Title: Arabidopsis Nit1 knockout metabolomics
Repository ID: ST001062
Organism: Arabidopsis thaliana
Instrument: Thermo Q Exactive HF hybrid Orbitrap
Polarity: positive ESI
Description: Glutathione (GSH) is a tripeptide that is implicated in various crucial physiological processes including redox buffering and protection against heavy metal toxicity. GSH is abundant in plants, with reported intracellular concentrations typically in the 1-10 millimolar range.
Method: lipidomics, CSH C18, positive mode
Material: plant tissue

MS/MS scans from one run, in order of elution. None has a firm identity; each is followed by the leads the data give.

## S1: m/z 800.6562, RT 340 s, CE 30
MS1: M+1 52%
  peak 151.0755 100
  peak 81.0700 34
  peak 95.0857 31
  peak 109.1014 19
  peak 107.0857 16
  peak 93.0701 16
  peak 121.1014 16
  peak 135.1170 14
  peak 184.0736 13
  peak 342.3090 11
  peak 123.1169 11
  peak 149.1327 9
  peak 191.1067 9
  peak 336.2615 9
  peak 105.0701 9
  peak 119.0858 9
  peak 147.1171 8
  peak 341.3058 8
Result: By mass alone: 151.0755 C9H11O2+, 149.1327 C11H17+, 147.1171 C11H15+, 135.1170 C10H15+, 123.1169 C9H15+, 121.1014 C9H13+, 119.0858 C9H11+, 109.1014 C8H13+, 107.0857 C8H11+, 105.0701 C8H9+, 95.0857 C7H11+, 93.0701 C7H9+, 81.0700 C6H9+.

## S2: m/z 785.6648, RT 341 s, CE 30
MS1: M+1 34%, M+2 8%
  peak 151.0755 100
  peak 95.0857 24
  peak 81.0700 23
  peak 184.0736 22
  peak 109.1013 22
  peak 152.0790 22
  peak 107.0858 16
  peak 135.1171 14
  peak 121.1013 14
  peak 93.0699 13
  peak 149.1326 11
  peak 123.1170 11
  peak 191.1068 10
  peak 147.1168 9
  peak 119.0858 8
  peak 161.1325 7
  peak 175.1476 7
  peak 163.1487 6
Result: By mass alone: 163.1487 C12H19+, 161.1325 C12H17+, 151.0755 C9H11O2+, 149.1326 C11H17+, 147.1168 C11H15+, 135.1171 C10H15+, 123.1170 C9H15+, 121.1013 C9H13+, 119.0858 C9H11+, 109.1013 C8H13+, 107.0858 C8H11+, 95.0857 C7H11+, 93.0699 C7H9+, 81.0700 C6H9+.

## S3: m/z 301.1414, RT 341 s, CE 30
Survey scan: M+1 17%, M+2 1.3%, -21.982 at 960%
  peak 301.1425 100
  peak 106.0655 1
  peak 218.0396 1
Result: Composition C16H22NaO4+; not identified further. Another ion of the same compound would help confirm this.

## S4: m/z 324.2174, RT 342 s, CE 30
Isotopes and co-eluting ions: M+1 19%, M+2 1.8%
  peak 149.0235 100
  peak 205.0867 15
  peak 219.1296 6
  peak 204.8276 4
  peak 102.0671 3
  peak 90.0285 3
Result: [M+NH4]+ of C18H26O4; probably Dipentyl phthalate, CCCCCOC(=O)c1ccccc1C(=O)OCCCCC or a near isomer.
Peak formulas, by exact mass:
  149.0235 C8H5O3+

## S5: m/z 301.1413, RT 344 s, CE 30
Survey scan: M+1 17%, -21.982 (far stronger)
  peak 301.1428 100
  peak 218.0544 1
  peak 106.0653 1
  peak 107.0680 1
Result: Composition C16H22NaO4+; not identified further. Another ion of the same compound would help confirm this.

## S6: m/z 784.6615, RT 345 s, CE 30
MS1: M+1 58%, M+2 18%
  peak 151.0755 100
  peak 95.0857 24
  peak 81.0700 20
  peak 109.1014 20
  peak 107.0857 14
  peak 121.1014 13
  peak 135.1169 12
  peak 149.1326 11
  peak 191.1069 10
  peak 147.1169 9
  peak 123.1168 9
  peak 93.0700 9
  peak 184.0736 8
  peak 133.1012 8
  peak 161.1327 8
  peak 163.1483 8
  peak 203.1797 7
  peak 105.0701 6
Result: Best ion formula, uncertain: C53H86NO3+.
Peak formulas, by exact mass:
  81.0700 C6H9+
  93.0700 C7H9+
  95.0857 C7H11+
  105.0701 C8H9+
  107.0857 C8H11+
  109.1014 C8H13+
  121.1014 C9H13+
  123.1168 C9H15+
  133.1012 C10H13+
  135.1169 C10H15+
  147.1169 C11H15+
  149.1326 C11H17+
  151.0755 C9H11O2+
  161.1327 C12H17+
  163.1483 C12H19+
  191.1069 C12H15O2+
  203.1797 C15H23+

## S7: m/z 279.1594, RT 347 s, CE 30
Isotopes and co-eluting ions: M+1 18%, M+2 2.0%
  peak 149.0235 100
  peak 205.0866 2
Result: [M+H]+ of C16H22O4; a weak lead is Dibutyl phthalate, CCCCOC(=O)c1ccccc1C(=O)OCCCC or something close to it. Class: Benzene and substituted derivatives.
Structure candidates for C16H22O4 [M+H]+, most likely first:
  48% Dibutyl phthalate, CCCCOC(=O)c1ccccc1C(=O)OCCCC
  6% Diisobutyl phthalate, CC(C)COC(=O)c1ccccc1C(=O)OCC(C)C
  5% Octyl hydrogen phthalate, CCCCCCCCOC(=O)c1ccccc1C(=O)O
  41% not listed
Peak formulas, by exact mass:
  149.0235 C8H5O3+

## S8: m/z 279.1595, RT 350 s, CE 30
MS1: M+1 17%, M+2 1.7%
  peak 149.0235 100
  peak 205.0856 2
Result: [M+H]+ of C16H22O4; a weak lead is Dibutyl phthalate, CCCCOC(=O)c1ccccc1C(=O)OCCCC or something close to it.
Structure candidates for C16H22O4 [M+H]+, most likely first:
  48% Dibutyl phthalate, CCCCOC(=O)c1ccccc1C(=O)OCCCC
  7% Diisobutyl phthalate, CC(C)COC(=O)c1ccccc1C(=O)OCC(C)C
  5% Octyl hydrogen phthalate, CCCCCCCCOC(=O)c1ccccc1C(=O)O
  40% not listed
Peak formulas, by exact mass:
  149.0235 C8H5O3+

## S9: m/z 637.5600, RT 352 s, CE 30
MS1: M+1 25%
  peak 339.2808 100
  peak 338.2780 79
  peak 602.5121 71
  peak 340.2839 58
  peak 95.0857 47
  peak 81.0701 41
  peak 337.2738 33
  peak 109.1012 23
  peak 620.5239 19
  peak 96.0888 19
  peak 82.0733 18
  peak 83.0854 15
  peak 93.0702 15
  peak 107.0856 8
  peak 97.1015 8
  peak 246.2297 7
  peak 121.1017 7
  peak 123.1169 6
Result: Composition C39H74NO5+; not identified further. What was isolated is the M+1 isotope of that ion.

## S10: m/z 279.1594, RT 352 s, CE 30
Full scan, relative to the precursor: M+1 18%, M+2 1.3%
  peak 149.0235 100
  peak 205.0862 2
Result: [M+H]+ of C16H22O4; a weak lead is Dibutyl phthalate, CCCCOC(=O)c1ccccc1C(=O)OCCCC or something close to it. Class: Benzene and substituted derivatives.
Structure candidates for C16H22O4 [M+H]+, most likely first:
  48% Dibutyl phthalate, CCCCOC(=O)c1ccccc1C(=O)OCCCC
  7% Diisobutyl phthalate, CC(C)COC(=O)c1ccccc1C(=O)OCC(C)C
  6% Octyl hydrogen phthalate, CCCCCCCCOC(=O)c1ccccc1C(=O)O
  3% Butyl isobutyl phthalate, CCCCOC(=O)c1ccccc1C(=O)OCC(C)C
  36% not listed
Peak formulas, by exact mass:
  149.0235 C8H5O3+

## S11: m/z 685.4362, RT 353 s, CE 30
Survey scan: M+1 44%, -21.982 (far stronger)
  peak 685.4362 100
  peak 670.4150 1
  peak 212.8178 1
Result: Composition C42H63NaO4P+; not identified further. Another ion of the same compound would help confirm this.

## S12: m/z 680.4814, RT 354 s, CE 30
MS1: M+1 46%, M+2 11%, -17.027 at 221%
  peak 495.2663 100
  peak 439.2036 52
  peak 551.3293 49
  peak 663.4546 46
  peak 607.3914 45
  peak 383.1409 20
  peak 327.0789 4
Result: Likely Tris(2,4-di-tert-butylphenyl)phosphate, CC(C)(C)c1ccc(OP(=O)(Oc2ccc(C(C)(C)C)cc2C(C)(C)C)Oc2ccc(C(C)(C)C)cc2C(C)(C)C)c(C(C)(C)C)c1 (C42H63O4P, [M+NH4]+).
Structure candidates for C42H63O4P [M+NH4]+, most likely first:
  84% Tris(2,4-di-tert-butylphenyl)phosphate, CC(C)(C)c1ccc(OP(=O)(Oc2ccc(C(C)(C)C)cc2C(C)(C)C)Oc2ccc(C(C)(C)C)cc2C(C)(C)C)c(C(C)(C)C)c1
  16% not listed
Peak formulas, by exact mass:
  383.1409 C22H24O4P+
  439.2036 C26H32O4P+
  495.2663 C30H40O4P+
  551.3293 C34H48O4P+
  607.3914 C38H56O4P+
  663.4546 C42H64O4P+

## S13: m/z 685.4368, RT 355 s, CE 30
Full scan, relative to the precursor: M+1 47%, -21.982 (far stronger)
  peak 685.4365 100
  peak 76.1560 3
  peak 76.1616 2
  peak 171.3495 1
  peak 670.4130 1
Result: Composition C42H63NaO4P+; not identified further. Another ion of the same compound would help confirm this.

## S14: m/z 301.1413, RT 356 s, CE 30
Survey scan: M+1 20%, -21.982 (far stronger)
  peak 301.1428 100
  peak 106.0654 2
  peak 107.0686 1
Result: Composition C16H22NaO4+; not identified further. Another ion of the same compound would help confirm this.

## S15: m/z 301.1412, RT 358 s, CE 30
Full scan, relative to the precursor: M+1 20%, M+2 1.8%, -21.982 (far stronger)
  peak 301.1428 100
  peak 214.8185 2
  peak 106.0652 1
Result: Composition C16H22NaO4+; not identified further. Another ion of the same compound would help confirm this.

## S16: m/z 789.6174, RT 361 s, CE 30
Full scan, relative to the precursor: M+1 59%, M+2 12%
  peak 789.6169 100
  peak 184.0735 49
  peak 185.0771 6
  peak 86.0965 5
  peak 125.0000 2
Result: Likely the lipid PC 36:1 (C44H86NO8P, [M+H]+). What was isolated is the M+1 isotope of that ion.

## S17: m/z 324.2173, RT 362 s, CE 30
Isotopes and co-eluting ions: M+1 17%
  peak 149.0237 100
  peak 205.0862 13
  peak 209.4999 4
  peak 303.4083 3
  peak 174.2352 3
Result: C18H30NO4+; most likely C18H26O4 as [M+NH4]+. No structure assigned.
Structure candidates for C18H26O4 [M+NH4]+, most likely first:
  18% 1-O-butyl 2-O-hexyl benzene-1,2-dicarboxylate, CCCCCCOC(=O)c1ccccc1C(=O)OCCCC
  82% not listed
Peak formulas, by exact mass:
  149.0237 C8H5O3+

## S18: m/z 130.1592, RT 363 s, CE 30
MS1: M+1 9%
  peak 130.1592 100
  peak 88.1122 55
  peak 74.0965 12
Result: Composition C8H20N+; not identified further.
Peak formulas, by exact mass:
  74.0965 C4H12N+
  88.1122 C5H14N+
  130.1592 C8H20N+ precursor

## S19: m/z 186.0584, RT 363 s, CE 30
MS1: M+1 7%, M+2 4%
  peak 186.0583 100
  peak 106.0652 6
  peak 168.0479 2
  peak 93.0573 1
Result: Best ion formula, uncertain: C8H12NO2S+. This spectrum alone may not be enough to confirm it.
Peak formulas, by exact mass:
  93.0573 C6H7N+•
  106.0652 C7H8N+
  168.0479 C8H10NOS+
  186.0583 C8H12NO2S+ precursor

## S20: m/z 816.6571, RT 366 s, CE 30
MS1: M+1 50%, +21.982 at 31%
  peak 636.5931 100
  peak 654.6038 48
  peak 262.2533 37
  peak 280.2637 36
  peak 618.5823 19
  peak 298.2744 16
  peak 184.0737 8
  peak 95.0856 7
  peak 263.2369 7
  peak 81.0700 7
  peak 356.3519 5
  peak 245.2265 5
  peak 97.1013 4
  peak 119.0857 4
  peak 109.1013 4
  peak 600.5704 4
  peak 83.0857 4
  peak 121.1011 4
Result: A weak lead: HexCer 40:1;O4, C46H89NO10, [M+H]+.
Peak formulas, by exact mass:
  81.0700 C6H9+
  95.0856 C7H11+
  97.1013 C7H13+
  109.1013 C8H13+
  119.0857 C9H11+
  245.2265 C18H29+
  262.2533 C18H32N+
  263.2369 C18H31O+
  280.2637 C18H34NO+
  298.2744 C18H36NO2+
  356.3519 C22H46NO2+
  618.5823 C40H76NO3+
  636.5931 C40H78NO4+
  654.6038 C40H80NO5+

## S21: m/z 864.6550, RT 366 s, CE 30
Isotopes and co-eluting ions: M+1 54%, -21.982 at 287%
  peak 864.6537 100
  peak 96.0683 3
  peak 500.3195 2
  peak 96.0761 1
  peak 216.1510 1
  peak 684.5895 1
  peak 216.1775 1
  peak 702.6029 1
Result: Composition C48H91NNaO10+; not identified further.

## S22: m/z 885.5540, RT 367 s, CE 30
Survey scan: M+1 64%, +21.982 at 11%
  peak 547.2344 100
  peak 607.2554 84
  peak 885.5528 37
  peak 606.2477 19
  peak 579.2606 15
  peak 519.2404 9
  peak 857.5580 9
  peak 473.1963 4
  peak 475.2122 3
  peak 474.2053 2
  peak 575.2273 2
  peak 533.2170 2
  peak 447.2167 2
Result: [M+H]+ of C55H72N4O6; a weak lead is Pheophytin-b, C=Cc1c(C)c2cc3nc(c4c5[nH]c(cc6nc(cc1[nH]2)C(C=O)=C6CC)c(C)c5C(=O)C4C(=O)OC)C(CCC(=O)OCC=C(C)CCCC(C)CCCC(C)CCCC(C)C)C3C or something close to it.
Structure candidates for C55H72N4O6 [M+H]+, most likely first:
  67% Pheophytin-b, C=Cc1c(C)c2cc3nc(c4c5[nH]c(cc6nc(cc1[nH]2)C(C=O)=C6CC)c(C)c5C(=O)C4C(=O)OC)C(CCC(=O)OCC=C(C)CCCC(C)CCCC(C)CCCC(C)C)C3C
  33% not listed
Peak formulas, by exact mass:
  519.2404 C32H31N4O3+
  547.2344 C33H31N4O4+
  579.2606 C34H35N4O5+
  606.2477 C35H34N4O6+•
  607.2554 C35H35N4O6+
  857.5580 C54H73N4O5+
  885.5528 C55H73N4O6+ precursor

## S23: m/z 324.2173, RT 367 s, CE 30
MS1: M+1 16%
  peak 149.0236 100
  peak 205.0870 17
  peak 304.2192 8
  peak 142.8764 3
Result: C18H30NO4+; most likely C18H26O4 as [M+NH4]+. No structure assigned.
Structure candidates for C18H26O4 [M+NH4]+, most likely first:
  13% 1-O-butyl 2-O-hexyl benzene-1,2-dicarboxylate, CCCCCCOC(=O)c1ccccc1C(=O)OCCCC
  87% not listed
Peak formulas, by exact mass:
  149.0236 C8H5O3+

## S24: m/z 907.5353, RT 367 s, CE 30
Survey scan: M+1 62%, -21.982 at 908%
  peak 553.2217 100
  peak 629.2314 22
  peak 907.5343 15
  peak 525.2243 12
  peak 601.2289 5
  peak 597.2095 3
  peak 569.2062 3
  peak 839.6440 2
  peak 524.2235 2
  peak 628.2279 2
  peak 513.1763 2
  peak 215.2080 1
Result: Best ion formula, uncertain: C55H72N4NaO6+.
Structure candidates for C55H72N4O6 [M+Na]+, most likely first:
  30% Pheophytin-b, C=Cc1c(C)c2cc3nc(c4c5[nH]c(cc6nc(cc1[nH]2)C(C=O)=C6CC)c(C)c5C(=O)C4C(=O)OC)C(CCC(=O)OCC=C(C)CCCC(C)CCCC(C)CCCC(C)C)C3C
  70% not listed
Peak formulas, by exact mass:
  525.2243 C31H34NaO6+
  553.2217 C33H30N4NaO3+
  907.5343 C55H72N4NaO6+ precursor

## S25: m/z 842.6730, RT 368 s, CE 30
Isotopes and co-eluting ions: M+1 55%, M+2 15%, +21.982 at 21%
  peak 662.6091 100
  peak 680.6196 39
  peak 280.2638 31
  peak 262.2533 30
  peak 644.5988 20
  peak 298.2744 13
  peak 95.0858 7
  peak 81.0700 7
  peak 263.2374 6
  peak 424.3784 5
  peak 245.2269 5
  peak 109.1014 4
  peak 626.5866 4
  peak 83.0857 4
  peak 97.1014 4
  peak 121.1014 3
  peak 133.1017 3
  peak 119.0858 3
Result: Likely the lipid HexCer 42:2;O4 (C48H91NO10, [M+H]+).
Peak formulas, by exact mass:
  81.0700 C6H9+
  95.0858 C7H11+
  245.2269 C18H29+
  262.2533 C18H32N+
  263.2374 C18H31O+
  280.2638 C18H34NO+
  298.2744 C18H36NO2+
  424.3784 C26H50NO3+
  644.5988 C42H78NO3+
  662.6091 C42H80NO4+
  680.6196 C42H82NO5+
